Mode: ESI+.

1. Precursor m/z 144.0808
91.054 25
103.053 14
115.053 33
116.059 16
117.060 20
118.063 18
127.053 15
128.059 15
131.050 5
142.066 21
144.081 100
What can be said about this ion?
The ion is C10H10N+. Another ion of the same compound would help confirm this. tR 87 s.

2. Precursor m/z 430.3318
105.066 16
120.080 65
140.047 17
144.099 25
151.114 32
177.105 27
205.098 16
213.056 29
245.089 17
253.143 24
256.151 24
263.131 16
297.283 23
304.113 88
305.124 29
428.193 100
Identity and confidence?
Best ion formula, uncertain: C27H44NO3+. Much of the strong signal is not assigned to this ion. tR 224 s.

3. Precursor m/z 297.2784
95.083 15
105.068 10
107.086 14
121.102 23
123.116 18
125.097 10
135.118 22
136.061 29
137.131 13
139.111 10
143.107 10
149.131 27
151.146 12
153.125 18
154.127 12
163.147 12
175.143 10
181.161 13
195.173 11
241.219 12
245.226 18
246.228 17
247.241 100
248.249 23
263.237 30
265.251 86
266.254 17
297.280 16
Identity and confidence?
Tentatively the lipid FA 18:1 methyl ester (C19H36O2, [M+H]+). tR 93 s.
Peak formulas, by exact mass: m/z 107.086 C8H11+; m/z 121.102 C9H13+; m/z 123.116 C9H15+; m/z 125.097 C8H13O+; m/z 135.118 C10H15+; m/z 139.111 C9H15O+; m/z 143.107 C8H15O2+; m/z 163.147 C12H19+; m/z 195.173 C13H23O+; m/z 245.226 C18H29+ (CH8O2 lost); m/z 247.241 C18H31+ (CH6O2 lost); m/z 263.237 C18H31O+ (CH6O lost); m/z 265.251 C18H33O+ (CH4O lost); m/z 297.280 C19H37O2+ precursor

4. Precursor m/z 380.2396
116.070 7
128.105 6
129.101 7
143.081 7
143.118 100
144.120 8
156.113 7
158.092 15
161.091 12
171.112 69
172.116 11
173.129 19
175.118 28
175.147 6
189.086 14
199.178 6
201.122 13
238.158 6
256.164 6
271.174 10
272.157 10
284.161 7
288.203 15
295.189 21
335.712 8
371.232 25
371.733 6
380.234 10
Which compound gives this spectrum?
Small ions: 158.092 C6H12N3O2+, 143.081 C6H11N2O2+, 116.070 C5H10NO2+. Formula: undetermined. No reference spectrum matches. tR 204 s.

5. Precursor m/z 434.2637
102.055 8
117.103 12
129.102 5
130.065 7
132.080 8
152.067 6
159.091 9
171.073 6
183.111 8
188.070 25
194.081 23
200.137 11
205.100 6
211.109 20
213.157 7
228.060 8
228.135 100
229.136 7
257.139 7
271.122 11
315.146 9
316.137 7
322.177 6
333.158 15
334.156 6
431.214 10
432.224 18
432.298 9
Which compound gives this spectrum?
Small ions: 159.091 C10H11N2+, 130.065 C9H8N+, 102.055 C4H8NO2+. Formula: undetermined. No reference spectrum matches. tR 209 s.

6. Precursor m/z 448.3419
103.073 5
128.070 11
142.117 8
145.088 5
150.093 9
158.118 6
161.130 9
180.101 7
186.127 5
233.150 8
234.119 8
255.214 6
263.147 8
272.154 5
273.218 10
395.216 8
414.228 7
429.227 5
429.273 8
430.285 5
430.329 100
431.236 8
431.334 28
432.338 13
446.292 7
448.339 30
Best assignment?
Mass differences fit H2O to 430.329. Ranked ion formulas (unconfirmed): C27H46NO4+, score 0.89. If right, neutral C27H45NO4, [M+H]+. If C27H46NO4+: fragments: 430.329 C27H44NO3+, 186.127 C13H16N+, 180.101 C10H14NO2+, 158.118 C8H16NO2+, 128.070 C6H10NO2+. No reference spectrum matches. tR 217 s.

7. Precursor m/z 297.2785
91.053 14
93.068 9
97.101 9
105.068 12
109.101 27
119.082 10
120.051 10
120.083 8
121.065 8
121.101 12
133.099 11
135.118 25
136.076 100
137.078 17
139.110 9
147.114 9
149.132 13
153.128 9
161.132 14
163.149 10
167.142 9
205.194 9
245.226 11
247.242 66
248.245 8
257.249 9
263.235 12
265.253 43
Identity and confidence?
The ion is C19H37O2+. tR 179 s.
Peak formulas, by exact mass: m/z 91.053 C7H7+; m/z 97.101 C7H13+; m/z 109.101 C8H13+; m/z 121.101 C9H13+; m/z 149.132 C11H17+; m/z 161.132 C12H17+; m/z 163.149 C12H19+; m/z 167.142 C11H19O+; m/z 245.226 C18H29+ (CH8O2 lost); m/z 247.242 C18H31+ (CH6O2 lost); m/z 263.235 C18H31O+ (CH6O lost); m/z 265.253 C18H33O+ (CH4O lost)

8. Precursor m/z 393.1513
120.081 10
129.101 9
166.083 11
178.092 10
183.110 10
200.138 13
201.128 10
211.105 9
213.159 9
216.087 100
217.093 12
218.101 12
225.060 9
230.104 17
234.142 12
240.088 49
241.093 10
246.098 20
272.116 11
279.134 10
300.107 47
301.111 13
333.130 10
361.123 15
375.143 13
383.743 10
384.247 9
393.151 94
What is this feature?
[M+H]+ of C16H20N6O6; best candidate, uncertain: COC(=O)NC(C(=O)OC)C(O)Cc1c(C)nc2n(C)c3nc[nH]c3c(=O)n12. tR 197 s.
Candidates for C16H20N6O6 [M+H]+, with the chance of each: COC(=O)NC(C(=O)OC)C(O)Cc1c(C)nc2n(C)c3nc[nH]c3c(=O)n12 (61%); COC(=O)NC(CC(O)c1c(C)nc2n(C)c3nc[nH]c3c(=O)n12)C(=O)OC (in silico) (3%); something else (36%)
Peak formulas, by exact mass: m/z 120.081 C8H10N+; m/z 230.104 C11H12N5O+; m/z 240.088 C12H10N5O+; m/z 246.098 C11H12N5O2+; m/z 300.107 C14H14N5O3+ (C2H7NO3 lost); m/z 333.130 C14H17N6O4+ (C2H4O2 lost); m/z 375.143 C16H19N6O5+ (H2O lost); m/z 393.151 C16H21N6O6+ precursor

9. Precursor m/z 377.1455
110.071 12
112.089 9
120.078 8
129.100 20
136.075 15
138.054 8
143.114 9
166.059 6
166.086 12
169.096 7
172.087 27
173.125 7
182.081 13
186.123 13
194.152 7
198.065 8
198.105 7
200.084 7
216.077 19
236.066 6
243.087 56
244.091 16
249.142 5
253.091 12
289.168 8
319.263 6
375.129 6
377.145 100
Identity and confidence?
[M+H]+ of C17H20N4O6; best candidate, uncertain: Riboflavin, Cc1cc2nc3c(=O)[nH]c(=O)nc-3n(CC(O)C(O)C(O)CO)c2cc1C. Likely class: Pteridines and derivatives. tR 201 s.
Candidates for C17H20N4O6 [M+H]+, with the chance of each: Riboflavin, Cc1cc2nc3c(=O)[nH]c(=O)nc-3n(CC(O)C(O)C(O)CO)c2cc1C (58%); Cc1ccc2c(nc3c(=O)[nH]c(=O)nc-3n2CC(O)C(O)C(O)CO)c1C (9%); Cc1cc2nc3c(=O)n(O)c(=O)nc-3n(CC(O)C(O)CCO)c2cc1C (in silico) (3%); something else (30%)
Peak formulas, by exact mass: m/z 110.071 C5H8N3+; m/z 136.075 C8H10NO+; m/z 138.054 C5H6N4O+•; m/z 166.086 C9H12NO2+; m/z 172.087 C10H10N3+; m/z 182.081 C9H12NO3+; m/z 186.123 C8H16N3O2+; m/z 198.065 C11H8N3O+; m/z 198.105 C14H14O+•; m/z 216.077 C11H10N3O2+; m/z 236.066 C10H10N3O4+; m/z 377.145 C17H21N4O6+ precursor

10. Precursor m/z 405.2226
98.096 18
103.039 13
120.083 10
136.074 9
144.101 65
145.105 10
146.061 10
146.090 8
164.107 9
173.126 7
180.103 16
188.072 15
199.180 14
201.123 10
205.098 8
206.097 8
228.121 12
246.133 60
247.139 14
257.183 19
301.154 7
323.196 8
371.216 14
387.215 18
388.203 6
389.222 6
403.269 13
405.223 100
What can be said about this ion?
Small ions: 164.107 C10H14NO+, 103.039 C4H7O3+, 98.096 C6H12N+. Formula: undetermined. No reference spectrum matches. tR 209 s.

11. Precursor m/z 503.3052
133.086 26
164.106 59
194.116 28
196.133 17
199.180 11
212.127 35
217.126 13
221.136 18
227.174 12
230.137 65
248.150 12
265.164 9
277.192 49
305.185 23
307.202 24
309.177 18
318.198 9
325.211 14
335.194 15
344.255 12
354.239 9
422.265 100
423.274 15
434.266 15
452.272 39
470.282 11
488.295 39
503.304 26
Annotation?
Small ions: 133.086 C6H13O3+. Commonly read as 133.086 (polyethylene glycol unit), though other structures fit. Formula: undetermined. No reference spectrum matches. tR 213 s.

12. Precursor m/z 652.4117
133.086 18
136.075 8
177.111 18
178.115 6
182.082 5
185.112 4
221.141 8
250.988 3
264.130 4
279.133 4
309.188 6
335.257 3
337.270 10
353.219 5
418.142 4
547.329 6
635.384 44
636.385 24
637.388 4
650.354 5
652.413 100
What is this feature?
Likely HO-PEG14-OH, OCCOCCOCCOCCOCCOCCOCCOCCOCCOCCOCCOCCOCCOCCO (C28H58O15, [M+NH4]+). tR 225 s.
Candidates for C28H58O15 [M+NH4]+, with the chance of each: HO-PEG14-OH, OCCOCCOCCOCCOCCOCCOCCOCCOCCOCCOCCOCCOCCOCCO (77%); something else (23%)
Peak formulas, by exact mass: m/z 133.086 C6H13O3+; m/z 177.111 C8H17O4+; m/z 221.141 C13H19NO2+•; m/z 250.988 C3H7O13+; m/z 335.257 C21H35O3+; m/z 353.219 C19H31NO5+•; m/z 547.329 C24H51O13+; m/z 635.384 C28H59O15+ (NH3 lost); m/z 652.413 C28H62NO15+ precursor

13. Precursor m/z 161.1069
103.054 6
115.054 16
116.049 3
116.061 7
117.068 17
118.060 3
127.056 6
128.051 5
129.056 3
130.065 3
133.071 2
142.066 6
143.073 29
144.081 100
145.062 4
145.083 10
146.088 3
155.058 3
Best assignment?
Likely Tryptamine, NCCc1c[nH]c2ccccc12 (C10H12N2, [M+H]+). Likely class: Indoles and derivatives. tR 88 s.
Candidates for C10H12N2 [M+H]+, with the chance of each: Tryptamine, NCCc1c[nH]c2ccccc12 (83%); something else (17%)
Peak formulas, by exact mass: m/z 103.054 C8H7+ (C2H6N2 lost); m/z 115.054 C9H7+ (CH6N2 lost); m/z 143.073 C10H9N+•; m/z 144.081 C10H10N+ (NH3 lost)

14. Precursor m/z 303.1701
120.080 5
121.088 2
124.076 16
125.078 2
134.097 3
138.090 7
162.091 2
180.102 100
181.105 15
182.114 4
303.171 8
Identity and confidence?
Best ion formula, uncertain: C17H23N2O3+. tR 214 s.
Peak formulas, by exact mass: m/z 120.080 C8H10N+; m/z 124.076 C7H10NO+; m/z 138.090 C8H12NO+; m/z 180.102 C10H14NO2+; m/z 303.171 C17H23N2O3+ precursor

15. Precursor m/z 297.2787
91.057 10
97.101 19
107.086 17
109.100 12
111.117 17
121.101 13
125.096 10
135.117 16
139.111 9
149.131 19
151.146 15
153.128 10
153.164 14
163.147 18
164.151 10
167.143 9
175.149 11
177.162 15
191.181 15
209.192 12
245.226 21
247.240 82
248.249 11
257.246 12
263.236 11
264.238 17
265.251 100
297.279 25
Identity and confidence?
Tentatively the lipid FA 18:1 methyl ester (C19H36O2, [M+H]+). tR 125 s.
Peak formulas, by exact mass: m/z 97.101 C7H13+; m/z 107.086 C8H11+; m/z 109.100 C8H13+; m/z 111.117 C8H15+; m/z 121.101 C9H13+; m/z 125.096 C8H13O+; m/z 135.117 C10H15+; m/z 139.111 C9H15O+; m/z 149.131 C11H17+; m/z 153.128 C10H17O+; m/z 153.164 C11H21+; m/z 163.147 C12H19+; m/z 167.143 C11H19O+; m/z 245.226 C18H29+ (CH8O2 lost); m/z 247.240 C18H31+ (CH6O2 lost); m/z 257.246 C16H33O2+ (C3H4 lost); m/z 263.236 C18H31O+ (CH6O lost); m/z 265.251 C18H33O+ (CH4O lost); m/z 297.279 C19H37O2+ precursor

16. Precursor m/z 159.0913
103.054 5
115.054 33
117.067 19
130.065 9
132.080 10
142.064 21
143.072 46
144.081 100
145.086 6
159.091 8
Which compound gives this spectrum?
Likely formula C10H10N2 ([M+H]+, ion C10H11N2+). tR 84 s.

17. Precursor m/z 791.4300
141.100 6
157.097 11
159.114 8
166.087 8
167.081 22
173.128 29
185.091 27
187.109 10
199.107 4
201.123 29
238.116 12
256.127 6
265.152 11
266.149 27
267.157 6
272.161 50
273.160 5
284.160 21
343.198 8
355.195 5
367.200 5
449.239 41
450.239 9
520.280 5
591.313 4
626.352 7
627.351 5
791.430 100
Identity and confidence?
[M+H]+ of C37H58N8O11; a weak lead is CC(NC(=O)C(NC(=O)C(N)C(C)O)C(C)C)C(=O)NC(C)C(=O)N1CCCC1C(=O)NC(CO)C(=O)NC(C(=O)NC(Cc1ccccc1)C(=O)O)C(C)C or something close to it. Likely class: Polypeptides. tR 228 s.
Candidates for C37H58N8O11 [M+H]+, with the chance of each: CC(NC(=O)C(NC(=O)C(N)C(C)O)C(C)C)C(=O)NC(C)C(=O)N1CCCC1C(=O)NC(CO)C(=O)NC(C(=O)NC(Cc1ccccc1)C(=O)O)C(C)C (41%); CC(C)CC(NC(=O)C(N)CO)C(=O)NC(C)C(=O)NC(C)C(=O)N1CCCC1C(=O)NC(CO)C(=O)NC(C(=O)NC(Cc1ccccc1)C(=O)O)C(C)C (in silico) (4%); something else (55%)
Peak formulas, by exact mass: m/z 157.097 C7H13N2O2+; m/z 166.087 C9H12NO2+; m/z 167.081 C8H11N2O2+; m/z 173.128 C8H17N2O2+; m/z 185.091 C8H13N2O3+; m/z 187.109 C11H13N3+•; m/z 199.107 C9H15N2O3+; m/z 201.123 C9H17N2O3+; m/z 265.152 C10H17N8O+; m/z 266.149 C13H20N3O3+; m/z 267.157 C11H19N6O2+; m/z 273.160 C16H21N2O2+; m/z 284.160 C13H22N3O4+; m/z 520.280 C30H38N3O5+; m/z 791.430 C37H59N8O11+ precursor

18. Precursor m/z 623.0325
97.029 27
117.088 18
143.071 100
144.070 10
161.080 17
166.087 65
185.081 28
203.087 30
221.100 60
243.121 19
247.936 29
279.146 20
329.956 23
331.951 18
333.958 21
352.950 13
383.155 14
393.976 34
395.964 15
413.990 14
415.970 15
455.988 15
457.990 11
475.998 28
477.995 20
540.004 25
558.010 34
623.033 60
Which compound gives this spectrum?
Small ions: 166.087 C9H12NO2+, 143.071 C7H11O3+. Formula: undetermined. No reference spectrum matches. tR 37 s.

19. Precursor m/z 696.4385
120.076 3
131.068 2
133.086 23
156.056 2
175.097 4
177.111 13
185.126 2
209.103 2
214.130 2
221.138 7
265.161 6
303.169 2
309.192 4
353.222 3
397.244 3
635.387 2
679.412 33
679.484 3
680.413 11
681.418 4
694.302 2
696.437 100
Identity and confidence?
[M+NH4]+ of C30H62O16; best candidate, uncertain: HO-PEG15-OH, OCCOCCOCCOCCOCCOCCOCCOCCOCCOCCOCCOCCOCCOCCOCCO. Likely class: Organooxygen compounds. tR 228 s.
Candidates for C30H62O16 [M+NH4]+, with the chance of each: HO-PEG15-OH, OCCOCCOCCOCCOCCOCCOCCOCCOCCOCCOCCOCCOCCOCCOCCO (60%); CCOC(O)COCCOCCOCCOCCOCCOCCOCCOCCOCCOCCOCCOCCOCCO (3%); something else (37%)
Peak formulas, by exact mass: m/z 133.086 C6H13O3+; m/z 177.111 C8H17O4+; m/z 221.138 C10H21O5+; m/z 309.192 C14H29O7+; m/z 635.387 C28H59O15+ (C2H7NO lost); m/z 679.412 C30H63O16+ (NH3 lost); m/z 696.437 C30H66NO16+ precursor

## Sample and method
Organism: Homo sapiens
Acquired on: maXis
Study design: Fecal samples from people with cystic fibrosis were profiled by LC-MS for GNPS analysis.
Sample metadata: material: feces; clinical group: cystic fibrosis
Data set: CF Fecal study
Keywords: cystic fibrosis, fecal
Accession: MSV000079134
